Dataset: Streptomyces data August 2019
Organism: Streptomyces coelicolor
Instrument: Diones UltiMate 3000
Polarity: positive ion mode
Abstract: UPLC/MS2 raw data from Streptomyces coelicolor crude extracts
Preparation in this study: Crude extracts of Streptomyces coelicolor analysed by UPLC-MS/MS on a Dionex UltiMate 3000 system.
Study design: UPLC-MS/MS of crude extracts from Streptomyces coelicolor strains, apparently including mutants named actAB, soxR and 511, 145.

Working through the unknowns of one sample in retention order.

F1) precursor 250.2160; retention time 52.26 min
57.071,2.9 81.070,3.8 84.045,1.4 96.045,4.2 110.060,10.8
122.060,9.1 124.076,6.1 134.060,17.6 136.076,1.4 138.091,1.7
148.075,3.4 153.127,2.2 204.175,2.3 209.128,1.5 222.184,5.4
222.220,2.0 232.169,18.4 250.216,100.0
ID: Neutral losses: CO to 222.220, C2H4 to 222.184. Fragments: 124.076 C7H10NO+, 122.060 C7H8NO+, 110.060 C6H8NO+. Ion formula probably C16H28NO+. (p = 0.71)

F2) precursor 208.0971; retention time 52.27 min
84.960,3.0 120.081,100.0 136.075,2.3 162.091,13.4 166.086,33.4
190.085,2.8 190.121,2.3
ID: Neutral losses: C2H2O to 166.086, CH2O2 to 162.091. Assigned ions: 166.086 C9H12NO2+, 162.091 C10H12NO+, 120.081 C8H10N+. Tentatively N-acetylphenylalanine, CC(=O)NC(Cc1ccccc1)C(=O)O (C11H13NO3, [M+H]+). Class: Carboxylic acids and derivatives. (p = 0.61).
Candidates for C11H13NO3 [M+H]+, with the chance of each: N-acetylphenylalanine, CC(=O)NC(Cc1ccccc1)C(=O)O, p=0.61 | other, p=0.39

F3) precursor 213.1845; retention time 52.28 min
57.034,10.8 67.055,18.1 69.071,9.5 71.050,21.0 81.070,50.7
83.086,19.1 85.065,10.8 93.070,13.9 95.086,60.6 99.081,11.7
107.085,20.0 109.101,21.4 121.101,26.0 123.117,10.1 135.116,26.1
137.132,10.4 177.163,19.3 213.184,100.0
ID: Neutral losses: 2 H2O to 177.163. Small ions: 109.101 C8H13+, 99.081 C6H11O+, 95.086 C7H11+, 85.065 C5H9O+, 83.086 C6H11+, 81.070 C6H9+, 71.050 C4H7O+, 67.055 C5H7+.

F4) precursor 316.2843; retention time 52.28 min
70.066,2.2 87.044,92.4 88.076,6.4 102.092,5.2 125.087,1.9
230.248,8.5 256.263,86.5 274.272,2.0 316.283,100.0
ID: Neutral losses: C2H4O2 to 256.263. Fragments: 256.263 C16H34NO+, 87.044 C4H7O2+. Tentatively 2-[dodecyl(2-hydroxyethyl)amino]ethyl acetate, CCCCCCCCCCCCN(CCO)CCOC(C)=O or a related isomer (C18H37NO3, [M+H]+). (p = 0.59).
Candidates for C18H37NO3 [M+H]+, with the chance of each: 2-[dodecyl(2-hydroxyethyl)amino]ethyl acetate, CCCCCCCCCCCCN(CCO)CCOC(C)=O, p=0.59 | other, p=0.41

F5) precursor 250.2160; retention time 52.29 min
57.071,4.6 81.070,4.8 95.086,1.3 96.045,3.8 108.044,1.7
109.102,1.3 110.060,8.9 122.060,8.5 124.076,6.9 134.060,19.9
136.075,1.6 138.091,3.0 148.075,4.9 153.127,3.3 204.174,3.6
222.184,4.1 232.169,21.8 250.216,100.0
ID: Neutral losses: C2H4 to 222.184, C2H6O to 204.174. Fragments: 122.060 C7H8NO+, 110.060 C6H8NO+. Ion formula probably C16H28NO+. (p = 0.71)

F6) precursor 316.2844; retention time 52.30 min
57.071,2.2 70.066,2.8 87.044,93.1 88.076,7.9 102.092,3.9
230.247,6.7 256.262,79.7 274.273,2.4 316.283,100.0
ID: Neutral losses: C2H4O2 to 256.262. Fragments: 256.262 C16H34NO+, 87.044 C4H7O2+. Tentatively 2-[dodecyl(2-hydroxyethyl)amino]ethyl acetate, CCCCCCCCCCCCN(CCO)CCOC(C)=O or a related isomer (C18H37NO3, [M+H]+). (p = 0.59).
Candidates for C18H37NO3 [M+H]+, with the chance of each: 2-[dodecyl(2-hydroxyethyl)amino]ethyl acetate, CCCCCCCCCCCCN(CCO)CCOC(C)=O, p=0.59 | other, p=0.41

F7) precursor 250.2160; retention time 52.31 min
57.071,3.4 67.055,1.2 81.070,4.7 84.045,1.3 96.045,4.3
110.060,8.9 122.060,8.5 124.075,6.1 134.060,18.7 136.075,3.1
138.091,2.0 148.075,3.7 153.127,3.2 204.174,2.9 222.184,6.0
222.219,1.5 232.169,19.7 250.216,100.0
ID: Neutral losses: C2H4 to 222.184, C2H6O to 204.174. Assigned ions: 122.060 C7H8NO+, 110.060 C6H8NO+. C16H28NO+; most likely C16H27NO as [M+H]+. No structure assigned. (p = 0.70)

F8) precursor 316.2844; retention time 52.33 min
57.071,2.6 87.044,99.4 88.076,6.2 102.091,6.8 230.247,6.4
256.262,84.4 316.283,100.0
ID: Neutral losses: C2H4O2 to 256.262. Main product ions: 256.262 C16H34NO+, 230.247 C14H32NO+, 102.091 C5H12NO+, 88.076 C4H10NO+, 87.044 C4H7O2+. Tentatively 2-[dodecyl(2-hydroxyethyl)amino]ethyl acetate, CCCCCCCCCCCCN(CCO)CCOC(C)=O or a related isomer (C18H37NO3, [M+H]+). (p = 0.59).
Candidates for C18H37NO3 [M+H]+, with the chance of each: 2-[dodecyl(2-hydroxyethyl)amino]ethyl acetate, CCCCCCCCCCCCN(CCO)CCOC(C)=O, p=0.59 | other, p=0.41

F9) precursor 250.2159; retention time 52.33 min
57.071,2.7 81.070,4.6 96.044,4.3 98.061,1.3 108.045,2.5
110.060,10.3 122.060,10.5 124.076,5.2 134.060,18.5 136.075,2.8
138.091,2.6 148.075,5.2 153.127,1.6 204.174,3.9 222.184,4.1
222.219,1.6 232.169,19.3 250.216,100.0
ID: Neutral losses: C2H4 to 222.184, C2H6O to 204.174. Fragments: 122.060 C7H8NO+, 110.060 C6H8NO+. C16H28NO+; most likely C16H27NO as [M+H]+. No structure assigned. (p = 0.71)

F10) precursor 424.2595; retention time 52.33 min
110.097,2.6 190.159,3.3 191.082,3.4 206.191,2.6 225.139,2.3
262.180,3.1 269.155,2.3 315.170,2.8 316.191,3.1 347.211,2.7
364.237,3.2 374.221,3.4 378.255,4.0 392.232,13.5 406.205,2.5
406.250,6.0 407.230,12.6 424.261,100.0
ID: Neutral losses: NH3 to 407.230, CH4O to 392.232, CH2O2 to 378.255, C2H4O2 to 364.237. C25H34N3O3+; most likely C25H33N3O3 as [M+H]+. No structure assigned. A better scan would help confirm this. (p = 0.86)

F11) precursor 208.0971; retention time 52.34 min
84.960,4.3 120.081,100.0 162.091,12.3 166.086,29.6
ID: Neutral losses: C2H2O to 166.086, CH2O2 to 162.091. Tentatively N-acetylphenylalanine, CC(=O)NC(Cc1ccccc1)C(=O)O (C11H13NO3, [M+H]+). Class: Carboxylic acids and derivatives. (p = 0.61).
Candidates for C11H13NO3 [M+H]+, with the chance of each: N-acetylphenylalanine, CC(=O)NC(Cc1ccccc1)C(=O)O, p=0.61 | other, p=0.39

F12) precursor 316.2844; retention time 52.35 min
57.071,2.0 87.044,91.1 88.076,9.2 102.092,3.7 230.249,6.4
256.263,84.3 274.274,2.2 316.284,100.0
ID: Neutral losses: C2H4O2 to 256.263. Peaks explained: 256.263 C16H34NO+, 88.076 C4H10NO+, 87.044 C4H7O2+. Tentatively 2-[dodecyl(2-hydroxyethyl)amino]ethyl acetate, CCCCCCCCCCCCN(CCO)CCOC(C)=O or a related isomer (C18H37NO3, [M+H]+). (p = 0.59).
Candidates for C18H37NO3 [M+H]+, with the chance of each: 2-[dodecyl(2-hydroxyethyl)amino]ethyl acetate, CCCCCCCCCCCCN(CCO)CCOC(C)=O, p=0.59 | other, p=0.41

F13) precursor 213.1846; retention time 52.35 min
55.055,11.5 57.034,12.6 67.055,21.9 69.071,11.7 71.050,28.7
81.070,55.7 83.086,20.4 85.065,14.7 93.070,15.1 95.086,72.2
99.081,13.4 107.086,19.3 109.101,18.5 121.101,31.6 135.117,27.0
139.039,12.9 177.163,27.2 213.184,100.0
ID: Neutral losses: 2 H2O to 177.163. Small ions: 109.101 C8H13+, 99.081 C6H11O+, 95.086 C7H11+, 85.065 C5H9O+, 83.086 C6H11+, 81.070 C6H9+, 71.050 C4H7O+, 67.055 C5H7+.

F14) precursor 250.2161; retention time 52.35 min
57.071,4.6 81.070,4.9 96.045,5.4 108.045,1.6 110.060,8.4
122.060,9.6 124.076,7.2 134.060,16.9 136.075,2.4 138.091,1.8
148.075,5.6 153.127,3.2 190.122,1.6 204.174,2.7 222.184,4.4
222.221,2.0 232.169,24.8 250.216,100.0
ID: Neutral losses: C2H4 to 222.184, C2H6O to 204.174. Ion formula probably C16H28NO+. (p = 0.71)

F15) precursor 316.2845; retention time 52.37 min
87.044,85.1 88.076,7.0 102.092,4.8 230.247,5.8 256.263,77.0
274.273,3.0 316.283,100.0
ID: Neutral losses: C2H4O2 to 256.263. Main product ions: 256.263 C16H34NO+, 87.044 C4H7O2+. Tentatively 2-[dodecyl(2-hydroxyethyl)amino]ethyl acetate, CCCCCCCCCCCCN(CCO)CCOC(C)=O or a related isomer (C18H37NO3, [M+H]+). (p = 0.59).
Candidates for C18H37NO3 [M+H]+, with the chance of each: 2-[dodecyl(2-hydroxyethyl)amino]ethyl acetate, CCCCCCCCCCCCN(CCO)CCOC(C)=O, p=0.59 | other, p=0.41

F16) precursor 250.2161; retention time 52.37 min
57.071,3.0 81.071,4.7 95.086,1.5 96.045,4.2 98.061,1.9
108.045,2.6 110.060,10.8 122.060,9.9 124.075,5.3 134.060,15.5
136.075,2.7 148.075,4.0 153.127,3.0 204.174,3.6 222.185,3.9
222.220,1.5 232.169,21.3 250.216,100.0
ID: Neutral losses: C2H4 to 222.185, C2H6O to 204.174. Assigned ions: 122.060 C7H8NO+, 110.060 C6H8NO+. Ion formula probably C16H28NO+. (p = 0.71)

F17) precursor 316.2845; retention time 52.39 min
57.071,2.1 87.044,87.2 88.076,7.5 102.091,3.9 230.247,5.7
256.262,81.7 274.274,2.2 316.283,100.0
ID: Neutral losses: C2H4O2 to 256.262. Assigned ions: 256.262 C16H34NO+, 230.247 C14H32NO+, 102.091 C5H12NO+, 88.076 C4H10NO+, 87.044 C4H7O2+. Tentatively 2-[dodecyl(2-hydroxyethyl)amino]ethyl acetate, CCCCCCCCCCCCN(CCO)CCOC(C)=O or a related isomer (C18H37NO3, [M+H]+). (p = 0.59).
Candidates for C18H37NO3 [M+H]+, with the chance of each: 2-[dodecyl(2-hydroxyethyl)amino]ethyl acetate, CCCCCCCCCCCCN(CCO)CCOC(C)=O, p=0.59 | other, p=0.41

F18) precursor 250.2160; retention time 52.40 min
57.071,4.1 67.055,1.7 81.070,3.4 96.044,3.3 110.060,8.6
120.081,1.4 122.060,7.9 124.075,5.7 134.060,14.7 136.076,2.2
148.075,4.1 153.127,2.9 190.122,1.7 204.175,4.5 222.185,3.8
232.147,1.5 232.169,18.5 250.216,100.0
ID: Neutral losses: C2H4 to 222.185. Fragments: 124.075 C7H10NO+, 122.060 C7H8NO+, 110.060 C6H8NO+. Ion formula probably C16H28NO+. (p = 0.71)

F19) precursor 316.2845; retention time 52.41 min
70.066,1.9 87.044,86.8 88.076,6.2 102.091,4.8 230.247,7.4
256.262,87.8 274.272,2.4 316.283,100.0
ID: Neutral losses: C2H4O2 to 256.262. Fragment formulas: 256.262 C16H34NO+, 230.247 C14H32NO+, 87.044 C4H7O2+. Tentatively 2-[dodecyl(2-hydroxyethyl)amino]ethyl acetate, CCCCCCCCCCCCN(CCO)CCOC(C)=O or a related isomer (C18H37NO3, [M+H]+). (p = 0.59).
Candidates for C18H37NO3 [M+H]+, with the chance of each: 2-[dodecyl(2-hydroxyethyl)amino]ethyl acetate, CCCCCCCCCCCCN(CCO)CCOC(C)=O, p=0.59 | other, p=0.41

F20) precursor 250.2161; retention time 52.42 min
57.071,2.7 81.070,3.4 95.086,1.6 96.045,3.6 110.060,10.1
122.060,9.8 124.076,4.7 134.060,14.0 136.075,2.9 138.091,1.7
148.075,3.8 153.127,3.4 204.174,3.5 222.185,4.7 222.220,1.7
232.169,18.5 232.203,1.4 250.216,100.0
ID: Neutral losses: C2H4 to 222.185, C2H6O to 204.174. Fragment formulas: 222.185 C14H24NO+, 122.060 C7H8NO+, 110.060 C6H8NO+. C16H28NO+; most likely C16H27NO as [M+H]+. No structure assigned. (p = 0.70)

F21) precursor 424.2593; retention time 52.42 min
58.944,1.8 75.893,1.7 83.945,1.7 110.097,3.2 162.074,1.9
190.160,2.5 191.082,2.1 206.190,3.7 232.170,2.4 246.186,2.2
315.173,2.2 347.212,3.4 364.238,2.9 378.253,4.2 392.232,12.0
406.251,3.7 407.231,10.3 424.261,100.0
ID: Neutral losses: NH3 to 407.231, CH4O to 392.232, CH2O2 to 378.253, C2H4O2 to 364.238. C25H34N3O3+; most likely C25H33N3O3 as [M+H]+. No structure assigned. (p = 0.90)

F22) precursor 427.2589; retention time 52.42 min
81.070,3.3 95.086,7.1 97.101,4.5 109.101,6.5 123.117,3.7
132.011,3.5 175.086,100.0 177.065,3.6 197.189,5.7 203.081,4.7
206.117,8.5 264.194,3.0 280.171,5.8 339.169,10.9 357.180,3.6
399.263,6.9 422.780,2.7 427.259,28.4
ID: Fragment formulas: 399.263 C24H35N2O3+, 339.169 C20H23N2O3+, 206.117 C12H16NO2+, 175.086 C10H11N2O+, 109.101 C8H13+, 95.086 C7H11+. Ion formula probably C25H35N2O4+. (p = 0.59).
Candidates for C25H34N2O4 [M+H]+, with the chance of each: CCCCCCCCCCCC1=C(O)C(=O)C=C(Nc2ccc(NC(C)=O)cc2)C1=O, p=0.23 | other, p=0.77

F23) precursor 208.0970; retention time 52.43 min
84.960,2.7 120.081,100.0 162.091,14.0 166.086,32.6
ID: Neutral losses: C2H2O to 166.086, CH2O2 to 162.091. Fragment formulas: 166.086 C9H12NO2+, 162.091 C10H12NO+, 120.081 C8H10N+. Tentatively N-acetylphenylalanine, CC(=O)NC(Cc1ccccc1)C(=O)O (C11H13NO3, [M+H]+). Class: Carboxylic acids and derivatives. (p = 0.61).
Candidates for C11H13NO3 [M+H]+, with the chance of each: N-acetylphenylalanine, CC(=O)NC(Cc1ccccc1)C(=O)O, p=0.61 | other, p=0.39

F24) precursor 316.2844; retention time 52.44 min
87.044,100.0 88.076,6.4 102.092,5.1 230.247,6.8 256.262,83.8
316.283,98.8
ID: Neutral losses: C2H4O2 to 256.262. Fragments: 256.262 C16H34NO+, 230.247 C14H32NO+, 88.076 C4H10NO+, 87.044 C4H7O2+. Tentatively 2-[dodecyl(2-hydroxyethyl)amino]ethyl acetate, CCCCCCCCCCCCN(CCO)CCOC(C)=O or a related isomer (C18H37NO3, [M+H]+). (p = 0.59).
Candidates for C18H37NO3 [M+H]+, with the chance of each: 2-[dodecyl(2-hydroxyethyl)amino]ethyl acetate, CCCCCCCCCCCCN(CCO)CCOC(C)=O, p=0.59 | other, p=0.41

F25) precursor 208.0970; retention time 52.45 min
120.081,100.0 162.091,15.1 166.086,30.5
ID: Neutral losses: C2H2O to 166.086, CH2O2 to 162.091. Assigned ions: 166.086 C9H12NO2+, 162.091 C10H12NO+, 120.081 C8H10N+. Tentatively N-acetylphenylalanine, CC(=O)NC(Cc1ccccc1)C(=O)O (C11H13NO3, [M+H]+). Class: Carboxylic acids and derivatives. (p = 0.61).
Candidates for C11H13NO3 [M+H]+, with the chance of each: N-acetylphenylalanine, CC(=O)NC(Cc1ccccc1)C(=O)O, p=0.61 | other, p=0.39
